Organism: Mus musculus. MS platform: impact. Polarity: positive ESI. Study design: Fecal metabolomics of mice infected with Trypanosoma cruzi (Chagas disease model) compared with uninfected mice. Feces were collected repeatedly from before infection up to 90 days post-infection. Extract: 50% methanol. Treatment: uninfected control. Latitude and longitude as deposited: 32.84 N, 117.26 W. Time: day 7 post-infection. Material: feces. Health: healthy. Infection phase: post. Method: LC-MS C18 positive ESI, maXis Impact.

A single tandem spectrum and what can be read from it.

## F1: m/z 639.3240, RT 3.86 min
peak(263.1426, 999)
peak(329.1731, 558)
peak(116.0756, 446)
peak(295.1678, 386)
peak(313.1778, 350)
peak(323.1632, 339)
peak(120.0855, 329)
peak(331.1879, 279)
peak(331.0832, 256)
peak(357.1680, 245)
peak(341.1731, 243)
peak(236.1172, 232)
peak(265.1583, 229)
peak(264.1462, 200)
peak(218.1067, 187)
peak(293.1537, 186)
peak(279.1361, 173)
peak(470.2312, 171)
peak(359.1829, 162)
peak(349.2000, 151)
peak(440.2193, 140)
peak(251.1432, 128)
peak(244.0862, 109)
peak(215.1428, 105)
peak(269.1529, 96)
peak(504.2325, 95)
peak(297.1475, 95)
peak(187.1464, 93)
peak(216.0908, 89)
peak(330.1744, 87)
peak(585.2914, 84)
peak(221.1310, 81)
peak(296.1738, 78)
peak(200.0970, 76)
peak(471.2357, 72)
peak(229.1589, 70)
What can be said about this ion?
Likely formula C30H46N4O11 ([M+H]+, ion C30H47N4O11+). Class: Carboxylic acids and derivatives. A better scan would help confirm this.
Annotated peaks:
187.1464 C9H19N2O2+
221.1310 C12H17N2O2+
269.1529 C13H21N2O4+
279.1361 C14H19N2O4+
295.1678 C15H23N2O4+
297.1475 C14H21N2O5+
313.1778 C15H25N2O5+
323.1632 C16H23N2O5+
329.1731 C15H25N2O6+
331.1879 C15H27N2O6+
341.1731 C16H25N2O6+
357.1680 C16H25N2O7+
359.1829 C16H27N2O7+
Structure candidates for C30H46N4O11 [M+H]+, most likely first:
CC(C)CC(NC(=O)C(NCC(=O)C(O)C(O)C(O)CO)C(C)O)C(=O)NC(Cc1ccccc1)C(=O)N1CCCC1C(=O)O (in silico): 0.06
CCC(C)C(NC(=O)C(NCC(=O)C(O)C(O)C(O)CO)C(C)O)C(=O)NC(Cc1ccccc1)C(=O)N1CCCC1C(=O)O (in silico): 0.05
something else: 0.89
